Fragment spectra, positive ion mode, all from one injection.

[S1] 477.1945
83.050 | 17 [C5H7O+]; 99.044 | 14 [C5H7O2+]; 101.060 | 31 [C5H9O2+]; 107.086 | 15 [C8H11+]; 109.065 | 13 [C7H9O+]; 111.044 | 49 [C6H7O2+]; 114.092 | 45; 123.081 | 14; 125.096 | 21; 129.055 | 35 [C6H9O3+]; 147.065 | 15 [C6H11O4+]; 185.081 | 100 [C9H13O4+]; 203.091 | 64 [C9H15O5+]; 211.076 | 13 [C14H11O2+]; 281.153 | 21 [C19H21O2+ (loss of C2H12O10)]; 313.128 | 14 [C15H21O7+ (loss of C6H12O5)]; 331.138 | 70 [C15H23O8+ (loss of C6H10O4)]; 332.141 | 15
Call: Tentatively O=C(O)CCCCC(=O)OCC(COC(=O)CCCCC(=O)O)OC(=O)CCCCC(=O)O (C21H32O12, [M+H]+). Observed at 3.3 min.
Possible structures for C21H32O12 [M+H]+ (probability): O=C(O)CCCCC(=O)OCC(COC(=O)CCCCC(=O)O)OC(=O)CCCCC(=O)O 66%; other 34%

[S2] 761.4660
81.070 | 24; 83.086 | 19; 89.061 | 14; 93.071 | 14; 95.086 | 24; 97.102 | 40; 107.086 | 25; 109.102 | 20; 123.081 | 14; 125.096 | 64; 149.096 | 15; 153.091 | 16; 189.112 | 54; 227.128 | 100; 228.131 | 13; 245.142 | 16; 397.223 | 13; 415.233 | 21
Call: By mass alone: 109.102 C8H13+, 107.086 C8H11+, 97.102 C7H13+, 95.086 C7H11+, 83.086 C6H11+, 81.070 C6H9+. Observed at 5.1 min.

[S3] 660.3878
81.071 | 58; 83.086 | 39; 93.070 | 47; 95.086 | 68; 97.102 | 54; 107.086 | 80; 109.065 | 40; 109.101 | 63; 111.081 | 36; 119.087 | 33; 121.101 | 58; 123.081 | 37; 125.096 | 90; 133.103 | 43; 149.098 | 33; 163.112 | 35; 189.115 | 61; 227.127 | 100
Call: By mass alone: 163.112 C11H15O+, 111.081 C7H11O+, 109.101 C8H13+, 109.065 C7H9O+, 107.086 C8H11+, 97.102 C7H13+, 95.086 C7H11+, 93.070 C7H9+, 83.086 C6H11+, 81.071 C6H9+. Observed at 5.0 min.

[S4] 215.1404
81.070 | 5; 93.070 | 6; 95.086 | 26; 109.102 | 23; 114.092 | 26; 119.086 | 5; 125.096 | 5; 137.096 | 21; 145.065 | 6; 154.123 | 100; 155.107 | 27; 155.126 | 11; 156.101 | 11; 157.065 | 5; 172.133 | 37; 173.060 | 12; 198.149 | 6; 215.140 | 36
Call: By mass alone: 155.107 C9H15O2+, 154.123 C9H16NO+, 137.096 C9H13O+, 119.086 C9H11+, 114.092 C6H12NO+, 109.102 C8H13+, 95.086 C7H11+, 93.070 C7H9+. Observed at 2.2 min.

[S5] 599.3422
81.071 | 5; 83.086 | 5 [C6H11+]; 93.070 | 5 [C7H9+]; 95.086 | 6 [C7H11+]; 97.102 | 8 [C7H13+]; 99.044 | 4; 101.060 | 100 [C5H9O2+]; 107.086 | 7 [C8H11+]; 109.101 | 7 [C8H13+]; 111.081 | 5 [C7H11O+]; 125.096 | 13; 149.096 | 5; 153.091 | 4 [C9H13O2+]; 163.112 | 7 [C11H15O+]; 189.112 | 8 [C9H17O4+]; 213.112 | 6 [C11H17O4+]; 227.127 | 18 [C12H19O4+]; 599.345 | 4 [precursor]
Call: Tentative composition C31H51O11+. Observed at 4.9 min.

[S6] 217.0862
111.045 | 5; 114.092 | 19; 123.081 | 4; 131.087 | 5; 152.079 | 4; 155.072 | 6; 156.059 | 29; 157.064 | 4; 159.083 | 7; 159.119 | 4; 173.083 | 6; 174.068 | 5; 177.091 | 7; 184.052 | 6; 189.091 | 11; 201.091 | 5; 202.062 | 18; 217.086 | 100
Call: Tentative composition C13H13O3+. Another ion of the same compound would help confirm this. Observed at 2.7 min.

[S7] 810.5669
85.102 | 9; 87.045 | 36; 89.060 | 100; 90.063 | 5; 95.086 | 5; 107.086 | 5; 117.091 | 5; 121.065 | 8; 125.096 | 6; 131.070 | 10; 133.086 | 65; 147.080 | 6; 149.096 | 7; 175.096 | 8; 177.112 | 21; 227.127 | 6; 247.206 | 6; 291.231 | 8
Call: By mass alone: 133.086 C6H13O3+, 131.070 C6H11O3+, 121.065 C8H9O+, 107.086 C8H11+, 95.086 C7H11+, 89.060 C4H9O2+, 87.045 C4H7O2+, 85.102 C6H13+. Often a marker: 133.086 (polyethylene glycol unit), 89.060 (polyethylene glycol unit); isomers are possible. Observed at 5.2 min.

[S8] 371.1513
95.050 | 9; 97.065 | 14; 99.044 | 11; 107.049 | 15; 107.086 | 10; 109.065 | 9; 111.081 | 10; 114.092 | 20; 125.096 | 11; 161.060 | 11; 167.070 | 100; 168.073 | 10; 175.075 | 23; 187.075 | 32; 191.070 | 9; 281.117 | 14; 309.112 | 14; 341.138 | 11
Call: By mass alone: 114.092 C6H12NO+, 111.081 C7H11O+, 109.065 C7H9O+, 107.086 C8H11+, 107.049 C7H7O+, 99.044 C5H7O2+, 97.065 C6H9O+, 95.050 C6H7O+. Observed at 3.1 min.

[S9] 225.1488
81.070 | 31 [C6H9+ (loss of C7H12O3)]; 85.065 | 81 [C5H9O+ (loss of C8H12O2)]; 93.070 | 33 [C7H9+ (loss of C6H12O3)]; 95.086 | 33 [C7H11+ (loss of C6H10O3)]; 99.044 | 40 [C5H7O2+ (loss of C8H14O)]; 107.086 | 50 [C8H11+ (loss of C5H10O3)]; 109.065 | 39 [C7H9O+ (loss of C6H12O2)]; 109.101 | 46 [C8H13+ (loss of C5H8O3)]; 121.101 | 32; 123.081 | 71; 125.096 | 37; 133.103 | 31; 149.098 | 34; 151.112 | 33 [C10H15O+ (loss of C3H6O2)]; 155.107 | 86 [C9H15O2+ (loss of C4H6O)]; 180.141 | 42; 207.141 | 56; 225.148 | 100 [precursor]
Call: Ion C13H21O3+, likely [M+H]+ of C13H20O3; structure open. Observed at 3.3 min.

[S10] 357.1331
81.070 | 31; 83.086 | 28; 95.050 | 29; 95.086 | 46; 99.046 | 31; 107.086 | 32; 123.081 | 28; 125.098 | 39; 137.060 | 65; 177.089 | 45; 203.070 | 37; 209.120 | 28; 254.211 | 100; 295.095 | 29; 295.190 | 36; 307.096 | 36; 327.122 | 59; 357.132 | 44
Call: By mass alone: 107.086 C8H11+, 95.086 C7H11+, 95.050 C6H7O+, 83.086 C6H11+, 81.070 C6H9+. Observed at 3.6 min.

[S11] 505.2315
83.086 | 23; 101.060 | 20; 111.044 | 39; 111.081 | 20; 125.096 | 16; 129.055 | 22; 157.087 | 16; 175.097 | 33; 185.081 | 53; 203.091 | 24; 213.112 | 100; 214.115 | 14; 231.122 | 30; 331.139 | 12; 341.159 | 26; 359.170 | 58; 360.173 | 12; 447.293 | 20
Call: By mass alone: 129.055 C6H9O3+, 111.081 C7H11O+, 111.044 C6H7O2+, 101.060 C5H9O2+, 83.086 C6H11+. Observed at 3.7 min.

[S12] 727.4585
81.070 | 14 [C6H9+]; 83.087 | 11; 87.046 | 11; 89.060 | 21 [C4H9O2+]; 93.070 | 13 [C7H9+]; 95.086 | 16 [C7H11+]; 97.102 | 18 [C7H13+]; 107.086 | 18 [C8H11+]; 109.102 | 14 [C8H13+]; 119.086 | 10 [C9H11+]; 123.081 | 10; 125.096 | 27; 133.086 | 12 [C6H13O3+]; 133.103 | 10; 149.096 | 10; 189.112 | 18 [C9H17O4+]; 227.131 | 32; 727.459 | 100 [precursor]
Call: Ion C37H68NaO12+, likely [M+Na]+ of C37H68O12; structure open. Another ion of the same compound would help confirm this. Observed at 5.2 min.

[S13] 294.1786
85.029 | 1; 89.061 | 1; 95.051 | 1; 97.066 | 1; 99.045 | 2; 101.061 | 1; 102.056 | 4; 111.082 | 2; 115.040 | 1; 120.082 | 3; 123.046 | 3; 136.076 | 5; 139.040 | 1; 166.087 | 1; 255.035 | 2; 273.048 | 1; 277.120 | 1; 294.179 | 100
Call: The ion is C13H25N3NaO3+. Another ion of the same compound would help confirm this. Observed at 1.5 min.

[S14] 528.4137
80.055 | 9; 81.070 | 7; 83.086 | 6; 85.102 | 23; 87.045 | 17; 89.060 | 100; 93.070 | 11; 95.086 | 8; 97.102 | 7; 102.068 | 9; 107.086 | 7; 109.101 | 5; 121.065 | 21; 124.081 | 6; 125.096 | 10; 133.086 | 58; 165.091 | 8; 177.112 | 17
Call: By mass alone: 133.086 C6H13O3+, 121.065 C8H9O+, 109.101 C8H13+, 107.086 C8H11+, 97.102 C7H13+, 95.086 C7H11+, 93.070 C7H9+, 89.060 C4H9O2+, 87.045 C4H7O2+, 85.102 C6H13+, 83.086 C6H11+, 81.070 C6H9+. Often a marker: 133.086 (polyethylene glycol unit), 89.060 (polyethylene glycol unit); isomers are possible. Observed at 5.3 min.

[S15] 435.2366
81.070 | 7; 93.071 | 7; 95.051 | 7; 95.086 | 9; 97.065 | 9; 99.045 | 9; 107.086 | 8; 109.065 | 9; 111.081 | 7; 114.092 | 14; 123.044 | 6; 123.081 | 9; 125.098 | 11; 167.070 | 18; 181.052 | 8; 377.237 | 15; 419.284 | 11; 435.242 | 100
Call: By mass alone: 114.092 C6H12NO+, 111.081 C7H11O+, 109.065 C7H9O+, 107.086 C8H11+, 99.045 C5H7O2+, 97.065 C6H9O+, 95.086 C7H11+, 81.070 C6H9+. Observed at 3.5 min.

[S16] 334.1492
85.030 | 6; 86.098 | 5; 97.030 | 4; 99.045 | 2; 109.066 | 2; 123.045 | 3; 127.040 | 2; 137.024 | 8 [C7H5O3+ (loss of C7H19NO5)]; 137.060 | 100 [C8H9O2+ (loss of C6H15NO6)]; 138.063 | 11; 145.051 | 2; 155.036 | 19; 157.051 | 2; 163.040 | 2; 167.071 | 4; 181.051 | 2; 234.993 | 5; 239.152 | 4
Call: Ion C14H24NO8+, likely [M+NH4]+ of C14H20O8; structure open. This scan alone may not settle the call. Observed at 0.7 min.

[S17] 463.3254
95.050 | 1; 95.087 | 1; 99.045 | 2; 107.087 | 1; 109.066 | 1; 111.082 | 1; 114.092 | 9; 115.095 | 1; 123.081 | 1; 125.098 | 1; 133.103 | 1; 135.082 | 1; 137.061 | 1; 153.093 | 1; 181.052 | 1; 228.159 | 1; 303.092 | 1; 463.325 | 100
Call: By mass alone: 114.092 C6H12NO+, 99.045 C5H7O2+, 95.050 C6H7O+. Observed at 2.8 min.

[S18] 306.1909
81.070 | 9 [C6H9+]; 83.050 | 11 [C5H7O+]; 83.086 | 11 [C6H11+]; 97.102 | 41 [C7H13+]; 99.044 | 8 [C5H7O2+]; 101.060 | 57 [C5H9O2+]; 107.086 | 12 [C8H11+ (loss of C6H17NO6)]; 111.044 | 69 [C6H7O2+ (loss of C8H21NO4)]; 123.081 | 7; 125.096 | 100; 126.100 | 9; 129.055 | 58 [C6H9O3+ (loss of C8H19NO3)]; 143.107 | 91 [C8H15O2+ (loss of C6H13NO4)]; 144.112 | 10; 147.065 | 44 [C6H11O4+ (loss of C8H17NO2)]; 253.143 | 26 [C14H21O4+ (loss of 2 H2O + NH3)]; 289.170 | 36; 290.174 | 7
Call: [M+NH4]+ of C14H24O6; a weak lead is Mono(2-ethyl-5-carboxypentyl) adipate, CCC(CCCC(=O)O)COC(=O)CCCCC(=O)O or something close to it. Observed at 3.7 min.
Possible structures for C14H24O6 [M+NH4]+ (probability): Mono(2-ethyl-5-carboxypentyl) adipate, CCC(CCCC(=O)O)COC(=O)CCCCC(=O)O 11%; 2-hydroxy-2-(4-hydroxyheptyl)-1,3-dioxonane-4,9-dione, CCCC(O)CCCC1(O)OC(=O)CCCCC(=O)O1 4%; other 85%

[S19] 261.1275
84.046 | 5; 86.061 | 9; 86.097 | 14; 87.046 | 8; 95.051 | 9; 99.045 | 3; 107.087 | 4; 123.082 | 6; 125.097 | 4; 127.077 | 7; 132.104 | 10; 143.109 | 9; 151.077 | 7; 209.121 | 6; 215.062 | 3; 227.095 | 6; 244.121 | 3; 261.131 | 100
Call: By mass alone: 86.097 C5H12N+. Often a marker: 86.097 (leucine or isoleucine immonium); isomers are possible. Observed at 1.3 min.

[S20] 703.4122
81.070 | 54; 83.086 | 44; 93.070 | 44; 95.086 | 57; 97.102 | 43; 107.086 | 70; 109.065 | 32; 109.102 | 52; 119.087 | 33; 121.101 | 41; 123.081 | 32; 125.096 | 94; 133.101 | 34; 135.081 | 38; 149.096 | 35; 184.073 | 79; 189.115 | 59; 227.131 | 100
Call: By mass alone: 133.101 C10H13+, 109.102 C8H13+, 109.065 C7H9O+, 107.086 C8H11+, 97.102 C7H13+, 95.086 C7H11+, 93.070 C7H9+, 83.086 C6H11+, 81.070 C6H9+. Observed at 5.0 min.

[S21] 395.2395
81.070 | 8 [C6H9+]; 85.065 | 4 [C5H9O+]; 85.102 | 5 [C6H13+]; 89.060 | 12 [C4H9O2+]; 93.070 | 6 [C7H9+]; 95.086 | 8 [C7H11+]; 97.065 | 9 [C6H9O+]; 97.102 | 4 [C7H13+]; 99.045 | 4 [C5H7O2+]; 107.086 | 7 [C8H11+]; 109.103 | 7; 121.101 | 5; 125.096 | 7; 133.086 | 7 [C6H13O3+]; 133.103 | 4; 239.149 | 4 [C10H23O6+ (loss of C10H13Na)]; 379.307 | 5; 395.240 | 100 [precursor]
Call: Ion C20H36NaO6+, likely [M+Na]+ of C20H36O6; structure open. Another ion of the same compound would help confirm this. Observed at 5.1 min.

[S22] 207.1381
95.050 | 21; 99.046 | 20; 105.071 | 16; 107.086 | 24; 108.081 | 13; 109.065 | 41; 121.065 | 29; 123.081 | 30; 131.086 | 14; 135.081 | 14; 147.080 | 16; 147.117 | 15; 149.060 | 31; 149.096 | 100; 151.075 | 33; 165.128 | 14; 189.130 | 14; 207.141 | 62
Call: Ranked ion formulas (unconfirmed): C13H19O2+ (72% of fragment height). Under C13H19O2+: fragments: 165.128 C11H17O+, 151.075 C9H11O2+, 149.060 C9H9O2+, 147.117 C11H15+, 147.080 C10H11O+, 131.086 C10H11+, 121.065 C8H9O+, 109.065 C7H9O+, 107.086 C8H11+, 95.050 C6H7O+. Neutral losses: C2H2O to 165.128, C4H8 to 151.075, C2H4O2 to 147.117. Observed at 1.5 min.

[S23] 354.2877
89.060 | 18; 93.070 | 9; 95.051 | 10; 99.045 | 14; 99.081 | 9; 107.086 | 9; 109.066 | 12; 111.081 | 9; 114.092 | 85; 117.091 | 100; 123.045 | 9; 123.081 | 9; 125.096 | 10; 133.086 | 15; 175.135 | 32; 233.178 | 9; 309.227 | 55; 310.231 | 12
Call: By mass alone: 133.086 C6H13O3+, 123.045 C7H7O2+, 117.091 C6H13O2+, 114.092 C6H12NO+, 111.081 C7H11O+, 107.086 C8H11+, 99.081 C6H11O+, 99.045 C5H7O2+, 93.070 C7H9+, 89.060 C4H9O2+. Often a marker: 89.060 (polyethylene glycol unit); isomers are possible. Observed at 2.9 min.

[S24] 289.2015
81.070 | 6 [C6H9+]; 83.050 | 9 [C5H7O+]; 83.086 | 19 [C6H11+]; 95.087 | 6; 101.060 | 100 [C5H9O2+ (loss of C10H20O3)]; 102.063 | 6; 107.086 | 4 [C8H11+ (loss of C7H18O5)]; 109.102 | 5 [C8H13+ (loss of C7H16O5)]; 111.044 | 31 [C6H7O2+ (loss of C9H22O3)]; 125.133 | 5 [C9H17+ (loss of C6H12O5)]; 129.055 | 32 [C6H9O3+ (loss of C9H20O2)]; 133.101 | 5 [C10H13+ (loss of C5H16O5)]; 135.117 | 4 [C10H15+ (loss of C5H14O5)]; 147.065 | 26 [C6H11O4+ (loss of C9H18O)]; 235.170 | 5 [C15H23O2+ (loss of 3 H2O)]; 253.180 | 15 [C15H25O3+ (loss of 2 H2O)]; 254.183 | 4; 271.190 | 7 [C15H27O4+ (loss of H2O)]
Call: [M+H]+ of C15H28O5; a weak lead is 6-(9-hydroxynonoxy)-6-oxohexanoic acid, O=C(O)CCCCC(=O)OCCCCCCCCCO or something close to it. Observed at 4.1 min.
Possible structures for C15H28O5 [M+H]+ (probability): 6-(9-hydroxynonoxy)-6-oxohexanoic acid, O=C(O)CCCCC(=O)OCCCCCCCCCO 37%; other 63%

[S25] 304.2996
81.070 | 5 [C6H9+]; 91.055 | 47 [C7H7+]; 92.058 | 4; 93.070 | 3 [C7H9+]; 95.086 | 6 [C7H11+]; 105.070 | 2; 107.086 | 2 [C8H11+ (loss of C13H27N)]; 109.102 | 3 [C8H13+ (loss of C13H25N)]; 119.086 | 2 [C9H11+ (loss of C12H27N)]; 121.101 | 2; 123.117 | 2; 133.101 | 2 [C10H13+ (loss of C11H25N)]; 138.128 | 2 [C9H16N+ (loss of C12H22)]; 211.206 | 2; 212.237 | 24 [C14H30N+ (loss of C7H8)]; 213.241 | 5; 287.200 | 3; 304.300 | 100 [precursor]
Call: Likely Benzododecinium, CCCCCCCCCCCC[N+](C)(C)Cc1ccccc1 or a close isomer (C21H38N, [M]+). Observed at 5.2 min.
Possible structures for C21H38N [M]+ (probability): Benzododecinium, CCCCCCCCCCCC[N+](C)(C)Cc1ccccc1 88%; other 12%

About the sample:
Source given for the study: environmental samples
Mass spectrometer: Q Exactive
Preparation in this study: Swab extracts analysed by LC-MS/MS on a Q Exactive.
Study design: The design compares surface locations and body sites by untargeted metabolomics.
Material: car surface swab
Dataset: MS Human habitat Group 3
MassIVE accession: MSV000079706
